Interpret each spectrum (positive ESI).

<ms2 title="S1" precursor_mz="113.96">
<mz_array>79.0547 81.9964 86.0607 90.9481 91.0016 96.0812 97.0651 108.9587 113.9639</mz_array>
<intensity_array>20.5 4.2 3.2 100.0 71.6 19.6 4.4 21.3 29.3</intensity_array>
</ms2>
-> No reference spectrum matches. No formula scored well. tR 4.5 min.

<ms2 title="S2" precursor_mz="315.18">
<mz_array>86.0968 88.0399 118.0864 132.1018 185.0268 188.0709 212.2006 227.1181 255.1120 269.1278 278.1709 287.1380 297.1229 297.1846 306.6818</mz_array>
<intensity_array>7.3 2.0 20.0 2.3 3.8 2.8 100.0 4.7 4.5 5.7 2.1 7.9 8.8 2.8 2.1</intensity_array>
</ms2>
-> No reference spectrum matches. No formula scored well. Fragments with one fitting formula: 118.0864 C5H12NO2+, 86.0968 C5H12N+. tR 4.6 min.

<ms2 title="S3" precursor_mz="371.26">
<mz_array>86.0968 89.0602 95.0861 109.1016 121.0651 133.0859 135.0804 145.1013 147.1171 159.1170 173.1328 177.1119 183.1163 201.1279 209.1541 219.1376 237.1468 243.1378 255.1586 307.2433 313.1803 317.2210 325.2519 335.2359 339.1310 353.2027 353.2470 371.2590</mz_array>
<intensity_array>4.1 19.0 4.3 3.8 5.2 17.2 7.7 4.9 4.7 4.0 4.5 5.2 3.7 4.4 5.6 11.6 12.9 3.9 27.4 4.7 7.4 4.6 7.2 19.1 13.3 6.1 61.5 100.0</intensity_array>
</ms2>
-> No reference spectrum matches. No formula scored well. Fragments with one fitting formula: 173.1328 C13H17+, 159.1170 C12H15+, 147.1171 C11H15+, 145.1013 C11H13+, 135.0804 C9H11O+, 133.0859 C6H13O3+, 121.0651 C8H9O+, 109.1016 C8H13+, 95.0861 C7H11+, 89.0602 C4H9O2+, 86.0968 C5H12N+. Often a marker: 133.0859 (polyethylene glycol unit), 89.0602 (polyethylene glycol unit); isomers are possible. tR 4.5 min.

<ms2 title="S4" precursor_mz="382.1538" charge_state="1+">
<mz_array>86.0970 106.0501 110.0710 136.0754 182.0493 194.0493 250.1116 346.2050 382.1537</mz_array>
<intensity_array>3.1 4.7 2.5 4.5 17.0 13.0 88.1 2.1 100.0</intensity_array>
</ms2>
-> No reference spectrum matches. No formula scored well. Fragments with one fitting formula: 106.0501 C3H8NO3+. tR 4.6 min.

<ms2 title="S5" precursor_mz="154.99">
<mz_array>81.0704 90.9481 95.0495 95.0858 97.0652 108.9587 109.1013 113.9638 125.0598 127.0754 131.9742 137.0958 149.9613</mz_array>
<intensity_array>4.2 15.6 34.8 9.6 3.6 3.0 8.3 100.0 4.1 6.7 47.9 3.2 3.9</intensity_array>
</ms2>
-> Reads as iron adduct ion (FeC4H7N2O+). Estimated probability 0.90. tR 4.5 min.

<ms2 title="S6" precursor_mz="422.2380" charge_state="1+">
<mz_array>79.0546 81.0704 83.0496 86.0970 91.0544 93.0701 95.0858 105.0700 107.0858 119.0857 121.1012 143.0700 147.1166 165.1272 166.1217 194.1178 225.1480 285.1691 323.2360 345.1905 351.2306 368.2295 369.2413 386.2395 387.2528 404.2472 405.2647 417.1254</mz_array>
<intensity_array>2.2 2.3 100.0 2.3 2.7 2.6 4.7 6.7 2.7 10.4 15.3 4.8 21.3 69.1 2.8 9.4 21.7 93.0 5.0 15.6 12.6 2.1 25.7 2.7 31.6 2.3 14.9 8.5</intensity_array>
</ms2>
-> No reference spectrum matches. No formula scored well. Fragments with one fitting formula: 165.1272 C11H17O+, 147.1166 C11H15+, 121.1012 C9H13+, 119.0857 C9H11+, 105.0700 C8H9+, 83.0496 C5H7O+. tR 4.8 min.

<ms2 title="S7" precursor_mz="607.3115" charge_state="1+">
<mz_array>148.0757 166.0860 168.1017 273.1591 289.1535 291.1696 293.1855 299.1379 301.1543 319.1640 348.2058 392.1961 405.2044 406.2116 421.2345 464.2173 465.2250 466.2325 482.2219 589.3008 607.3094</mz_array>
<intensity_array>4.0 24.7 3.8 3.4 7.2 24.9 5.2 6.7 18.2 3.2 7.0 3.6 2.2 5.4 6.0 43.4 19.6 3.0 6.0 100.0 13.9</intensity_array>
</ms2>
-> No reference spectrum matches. No formula scored well. tR 4.7 min.

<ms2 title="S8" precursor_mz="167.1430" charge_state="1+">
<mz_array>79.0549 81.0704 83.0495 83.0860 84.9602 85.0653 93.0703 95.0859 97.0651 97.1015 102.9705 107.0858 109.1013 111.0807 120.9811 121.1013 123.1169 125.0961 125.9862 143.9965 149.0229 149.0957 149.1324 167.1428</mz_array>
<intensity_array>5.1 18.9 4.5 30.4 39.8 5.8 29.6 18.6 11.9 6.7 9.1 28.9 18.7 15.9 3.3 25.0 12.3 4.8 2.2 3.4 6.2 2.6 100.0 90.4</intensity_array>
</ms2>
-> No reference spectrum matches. No formula scored well. Fragments with one fitting formula: 149.1324 C11H17+, 123.1169 C9H15+, 121.1013 C9H13+, 111.0807 C7H11O+, 109.1013 C8H13+, 107.0858 C8H11+, 97.1015 C7H13+, 97.0651 C6H9O+, 95.0859 C7H11+, 93.0703 C7H9+, 85.0653 C5H9O+, 83.0860 C6H11+, 81.0704 C6H9+, 79.0549 C6H7+. tR 4.8 min.

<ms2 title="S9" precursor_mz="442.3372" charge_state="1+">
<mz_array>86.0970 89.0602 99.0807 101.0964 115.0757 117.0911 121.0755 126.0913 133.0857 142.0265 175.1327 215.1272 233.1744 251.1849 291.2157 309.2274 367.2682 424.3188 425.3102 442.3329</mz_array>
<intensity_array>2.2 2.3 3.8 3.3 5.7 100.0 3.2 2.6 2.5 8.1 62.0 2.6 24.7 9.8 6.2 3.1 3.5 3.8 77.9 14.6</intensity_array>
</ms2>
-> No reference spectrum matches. No formula scored well. Fragments with one fitting formula: 117.0911 C6H13O2+, 115.0757 C6H11O2+. tR 4.6 min.

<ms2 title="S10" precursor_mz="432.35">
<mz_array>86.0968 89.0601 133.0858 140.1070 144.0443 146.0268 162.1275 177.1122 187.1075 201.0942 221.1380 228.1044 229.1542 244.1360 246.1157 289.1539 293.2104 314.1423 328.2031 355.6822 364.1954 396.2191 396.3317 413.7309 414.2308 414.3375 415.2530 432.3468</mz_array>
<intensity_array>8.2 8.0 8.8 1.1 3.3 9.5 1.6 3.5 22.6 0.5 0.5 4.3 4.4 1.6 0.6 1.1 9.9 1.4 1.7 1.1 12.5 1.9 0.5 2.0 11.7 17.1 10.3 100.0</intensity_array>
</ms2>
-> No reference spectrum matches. No formula scored well. Fragments with one fitting formula: 162.1275 C11H16N+, 133.0858 C6H13O3+, 89.0601 C4H9O2+, 86.0968 C5H12N+. Often a marker: 133.0858 (polyethylene glycol unit), 89.0601 (polyethylene glycol unit), 86.0968 (leucine or isoleucine immonium); isomers are possible. tR 4.7 min.

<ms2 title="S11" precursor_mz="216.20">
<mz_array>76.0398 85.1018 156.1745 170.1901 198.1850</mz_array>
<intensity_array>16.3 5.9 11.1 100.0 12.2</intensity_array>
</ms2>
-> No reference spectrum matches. No formula scored well. tR 4.7 min.

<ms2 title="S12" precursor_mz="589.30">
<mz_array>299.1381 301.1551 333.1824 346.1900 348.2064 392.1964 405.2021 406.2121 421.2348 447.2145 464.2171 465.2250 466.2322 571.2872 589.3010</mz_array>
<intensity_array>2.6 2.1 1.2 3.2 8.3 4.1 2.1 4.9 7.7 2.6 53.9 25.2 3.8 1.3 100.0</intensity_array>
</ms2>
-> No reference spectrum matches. No formula scored well. tR 4.6 min.

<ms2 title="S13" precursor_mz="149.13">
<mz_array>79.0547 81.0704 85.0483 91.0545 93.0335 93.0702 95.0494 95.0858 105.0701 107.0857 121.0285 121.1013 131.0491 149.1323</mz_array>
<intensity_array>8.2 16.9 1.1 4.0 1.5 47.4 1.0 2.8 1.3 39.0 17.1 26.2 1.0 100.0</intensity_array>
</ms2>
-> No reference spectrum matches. No formula scored well. tR 4.8 min.

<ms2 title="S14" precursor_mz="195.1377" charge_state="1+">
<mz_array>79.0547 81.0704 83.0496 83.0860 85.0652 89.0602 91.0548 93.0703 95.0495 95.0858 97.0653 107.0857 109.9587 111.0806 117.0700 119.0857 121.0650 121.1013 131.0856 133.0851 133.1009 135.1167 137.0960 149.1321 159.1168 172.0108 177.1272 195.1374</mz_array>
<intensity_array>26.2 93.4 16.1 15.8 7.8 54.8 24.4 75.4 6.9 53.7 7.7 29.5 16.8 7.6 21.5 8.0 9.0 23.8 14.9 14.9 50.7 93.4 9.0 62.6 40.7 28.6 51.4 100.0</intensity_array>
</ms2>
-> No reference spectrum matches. No formula scored well. Fragments with one fitting formula: 149.1321 C11H17+, 137.0960 C9H13O+, 135.1167 C10H15+, 133.1009 C10H13+, 121.1013 C9H13+, 121.0650 C8H9O+, 119.0857 C9H11+, 111.0806 C7H11O+, 107.0857 C8H11+, 97.0653 C6H9O+, 95.0858 C7H11+, 95.0495 C6H7O+, 93.0703 C7H9+, 91.0548 C7H7+, 89.0602 C4H9O2+, 85.0652 C5H9O+, 83.0860 C6H11+, 83.0496 C5H7O+, 81.0704 C6H9+, 79.0547 C6H7+. Often a marker: 91.0548 (benzyl or tropylium), 89.0602 (polyethylene glycol unit); isomers are possible. tR 4.8 min.

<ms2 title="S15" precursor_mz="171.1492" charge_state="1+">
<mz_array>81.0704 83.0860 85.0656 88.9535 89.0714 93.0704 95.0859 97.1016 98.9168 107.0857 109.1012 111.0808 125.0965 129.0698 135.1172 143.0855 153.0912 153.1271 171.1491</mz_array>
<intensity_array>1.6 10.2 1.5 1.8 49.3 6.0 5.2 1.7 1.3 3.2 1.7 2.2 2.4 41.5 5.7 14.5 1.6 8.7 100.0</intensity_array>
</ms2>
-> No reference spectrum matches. No formula scored well. Fragments with one fitting formula: 95.0859 C7H11+, 89.0714 C3H9N2O+, 83.0860 C6H11+. tR 4.5 min.

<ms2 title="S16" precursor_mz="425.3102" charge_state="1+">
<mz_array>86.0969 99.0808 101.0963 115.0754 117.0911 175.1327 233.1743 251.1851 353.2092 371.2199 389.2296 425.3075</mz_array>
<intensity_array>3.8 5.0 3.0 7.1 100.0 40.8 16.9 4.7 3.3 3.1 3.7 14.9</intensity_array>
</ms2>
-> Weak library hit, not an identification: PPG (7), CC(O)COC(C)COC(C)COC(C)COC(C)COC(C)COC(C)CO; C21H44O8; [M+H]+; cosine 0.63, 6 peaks. No formula scored well. Fragments with one fitting formula: 117.0911 C6H13O2+, 115.0754 C6H11O2+. tR 4.7 min.

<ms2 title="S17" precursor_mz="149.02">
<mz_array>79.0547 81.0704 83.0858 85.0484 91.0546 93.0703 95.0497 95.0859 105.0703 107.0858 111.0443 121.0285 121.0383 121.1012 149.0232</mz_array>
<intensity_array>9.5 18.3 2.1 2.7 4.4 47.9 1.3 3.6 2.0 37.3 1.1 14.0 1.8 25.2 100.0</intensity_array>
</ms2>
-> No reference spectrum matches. No formula scored well. tR 4.8 min.

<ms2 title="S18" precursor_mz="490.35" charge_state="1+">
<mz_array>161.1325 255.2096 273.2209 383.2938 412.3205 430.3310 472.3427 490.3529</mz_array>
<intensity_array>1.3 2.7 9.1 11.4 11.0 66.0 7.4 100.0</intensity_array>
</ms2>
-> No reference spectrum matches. No formula scored well. tR 4.7 min.

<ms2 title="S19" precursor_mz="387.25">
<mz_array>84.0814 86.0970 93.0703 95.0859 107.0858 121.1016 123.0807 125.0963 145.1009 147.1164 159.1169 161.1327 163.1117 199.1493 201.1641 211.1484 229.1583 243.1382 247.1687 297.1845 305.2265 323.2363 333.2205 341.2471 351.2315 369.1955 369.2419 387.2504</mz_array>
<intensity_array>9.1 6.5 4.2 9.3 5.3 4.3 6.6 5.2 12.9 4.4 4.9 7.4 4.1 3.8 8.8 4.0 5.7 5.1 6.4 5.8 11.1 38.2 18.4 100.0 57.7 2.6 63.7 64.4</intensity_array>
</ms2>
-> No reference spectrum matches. No formula scored well. Fragments with one fitting formula: 161.1327 C12H17+, 145.1009 C11H13+, 125.0963 C8H13O+, 123.0807 C8H11O+, 107.0858 C8H11+, 95.0859 C7H11+, 86.0970 C5H12N+, 84.0814 C5H10N+. tR 4.5 min.

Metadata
Organism or sample type: Homo sapiens
Mass spectrometer: Q Exactive
Material: feces
Method: Q Exactive
Dataset: AMG SeedGrant
